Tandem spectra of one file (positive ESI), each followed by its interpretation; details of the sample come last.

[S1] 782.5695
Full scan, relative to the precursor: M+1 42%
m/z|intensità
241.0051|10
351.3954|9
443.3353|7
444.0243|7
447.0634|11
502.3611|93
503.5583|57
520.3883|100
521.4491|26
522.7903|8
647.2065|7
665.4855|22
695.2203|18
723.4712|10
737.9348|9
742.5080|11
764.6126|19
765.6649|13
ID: Tentative composition C44H81NO8P+. It comes off at 95.0 min. Collision energy 35.

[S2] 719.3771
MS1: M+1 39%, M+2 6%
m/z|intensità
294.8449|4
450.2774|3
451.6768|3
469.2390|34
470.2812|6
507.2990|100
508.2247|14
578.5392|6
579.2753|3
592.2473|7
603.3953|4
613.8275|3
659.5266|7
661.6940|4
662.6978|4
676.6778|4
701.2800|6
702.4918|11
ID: Formula candidates: C34H59N2O12S+ (score 0.09, explains 46%). It comes off at 95.0 min. Collision energy 35.

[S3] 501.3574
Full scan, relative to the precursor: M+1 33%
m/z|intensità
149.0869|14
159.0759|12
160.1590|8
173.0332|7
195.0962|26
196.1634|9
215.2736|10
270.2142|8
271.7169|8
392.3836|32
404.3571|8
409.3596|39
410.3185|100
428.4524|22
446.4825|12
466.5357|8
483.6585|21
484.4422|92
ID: Tentative composition C31H49O5+. Some main peaks are unassigned, so the spectrum may be mixed. It comes off at 95.2 min. Collision energy 35.

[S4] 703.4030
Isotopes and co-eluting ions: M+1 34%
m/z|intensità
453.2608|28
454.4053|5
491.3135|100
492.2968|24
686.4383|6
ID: Formula candidates: C33H60N4O10P+ (score 0.26, explains 87%). It comes off at 95.2 min. Collision energy 35.

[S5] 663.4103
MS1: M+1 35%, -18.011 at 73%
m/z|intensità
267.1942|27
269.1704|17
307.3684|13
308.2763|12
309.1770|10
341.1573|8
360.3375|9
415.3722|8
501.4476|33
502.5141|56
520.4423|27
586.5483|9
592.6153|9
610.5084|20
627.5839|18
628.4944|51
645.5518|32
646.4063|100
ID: Tentative composition C37H59O10+. Some main peaks are unassigned, so the spectrum may be mixed. It comes off at 95.2 min. Collision energy 35.

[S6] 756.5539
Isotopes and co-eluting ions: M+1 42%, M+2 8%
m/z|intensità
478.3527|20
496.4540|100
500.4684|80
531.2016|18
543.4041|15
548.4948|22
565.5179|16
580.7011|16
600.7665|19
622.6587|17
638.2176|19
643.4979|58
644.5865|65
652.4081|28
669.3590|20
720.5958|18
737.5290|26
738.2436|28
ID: Tentative composition C42H79NO8P+. It comes off at 95.3 min. Collision energy 35.

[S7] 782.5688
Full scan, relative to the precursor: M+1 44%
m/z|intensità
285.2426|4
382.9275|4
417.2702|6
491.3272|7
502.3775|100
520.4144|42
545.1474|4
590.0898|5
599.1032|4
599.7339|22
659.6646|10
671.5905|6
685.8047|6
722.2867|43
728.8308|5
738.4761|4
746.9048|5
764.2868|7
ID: Probably PC 36:4, C44H80NO8P, as [M+H]+. It comes off at 95.3 min. Collision energy 35.
Annotated peaks: 520.4144: C28H59NO5P+ | 491.3272: C29H48O4P+ | 285.2426: C17H33O3+

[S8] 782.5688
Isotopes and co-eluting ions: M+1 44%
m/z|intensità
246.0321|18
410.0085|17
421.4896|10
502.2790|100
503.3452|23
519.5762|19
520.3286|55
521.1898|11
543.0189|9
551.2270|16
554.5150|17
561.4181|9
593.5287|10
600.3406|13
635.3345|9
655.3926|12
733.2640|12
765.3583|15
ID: Tentative composition C44H81NO8P+. A better scan would help confirm this. Some main peaks are unassigned, so the spectrum may be mixed. It comes off at 95.3 min. Collision energy 35.

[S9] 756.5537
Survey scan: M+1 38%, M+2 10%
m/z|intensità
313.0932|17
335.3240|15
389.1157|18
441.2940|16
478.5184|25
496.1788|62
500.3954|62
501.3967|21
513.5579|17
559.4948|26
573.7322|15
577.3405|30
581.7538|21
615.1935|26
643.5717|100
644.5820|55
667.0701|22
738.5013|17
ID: Tentative composition C42H79NO8P+. It comes off at 95.3 min. Collision energy 35.

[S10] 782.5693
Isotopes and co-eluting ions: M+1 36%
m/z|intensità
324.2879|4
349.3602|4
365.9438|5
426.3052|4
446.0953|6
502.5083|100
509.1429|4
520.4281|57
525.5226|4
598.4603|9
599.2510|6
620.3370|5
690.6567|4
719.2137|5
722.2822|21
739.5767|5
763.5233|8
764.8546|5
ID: Tentative composition C44H81NO8P+. It comes off at 95.4 min. Collision energy 35.

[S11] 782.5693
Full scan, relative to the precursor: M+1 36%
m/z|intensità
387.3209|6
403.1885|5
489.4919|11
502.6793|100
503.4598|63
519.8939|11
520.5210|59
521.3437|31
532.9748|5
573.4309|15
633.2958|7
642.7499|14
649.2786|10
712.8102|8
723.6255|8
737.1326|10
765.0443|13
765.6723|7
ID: Tentative composition C44H81NO8P+. It comes off at 95.4 min. Collision energy 35.

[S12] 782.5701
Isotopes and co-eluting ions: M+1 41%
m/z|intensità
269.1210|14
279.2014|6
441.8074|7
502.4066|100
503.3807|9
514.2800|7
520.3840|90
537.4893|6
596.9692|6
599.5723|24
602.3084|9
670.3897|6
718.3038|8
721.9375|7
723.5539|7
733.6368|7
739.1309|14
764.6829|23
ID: Tentative composition C44H81NO8P+. It comes off at 95.4 min. Collision energy 35.

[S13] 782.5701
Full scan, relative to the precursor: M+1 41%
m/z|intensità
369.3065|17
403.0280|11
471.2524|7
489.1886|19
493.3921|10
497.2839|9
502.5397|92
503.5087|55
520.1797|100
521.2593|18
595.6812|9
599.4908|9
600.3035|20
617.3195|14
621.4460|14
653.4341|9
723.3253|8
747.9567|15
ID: Tentative composition C44H81NO8P+. A better scan would help confirm this. Some main peaks are unassigned, so the spectrum may be mixed. It comes off at 95.4 min. Collision energy 35.

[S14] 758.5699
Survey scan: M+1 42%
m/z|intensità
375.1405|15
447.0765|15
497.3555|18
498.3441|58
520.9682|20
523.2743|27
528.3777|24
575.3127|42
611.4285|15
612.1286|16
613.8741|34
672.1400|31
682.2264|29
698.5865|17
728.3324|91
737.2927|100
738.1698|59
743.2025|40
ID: Tentative composition C42H81NO8P+. Some main peaks are unassigned, so the spectrum may be mixed. It comes off at 95.5 min. Collision energy 35.

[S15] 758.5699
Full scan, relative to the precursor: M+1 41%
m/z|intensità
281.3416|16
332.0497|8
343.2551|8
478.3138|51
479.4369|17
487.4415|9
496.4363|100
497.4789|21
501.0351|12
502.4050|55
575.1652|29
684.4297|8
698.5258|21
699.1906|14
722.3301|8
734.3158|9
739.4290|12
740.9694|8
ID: Tentative composition C42H81NO8P+. A better scan would help confirm this. It comes off at 95.5 min. Collision energy 35.

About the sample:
Listed for the study as a whole: Petroselinum crispum, blank sample
Instrument: LTQ-FT (Thermo Fisher Scientific)
Sample metadata: cultivar: Paramount; treatment: greenhouse grown, 34S labeled; organism: Petroselinum crispum; tissue: shoot
Data set: LC-MS analysis of parsley
Repository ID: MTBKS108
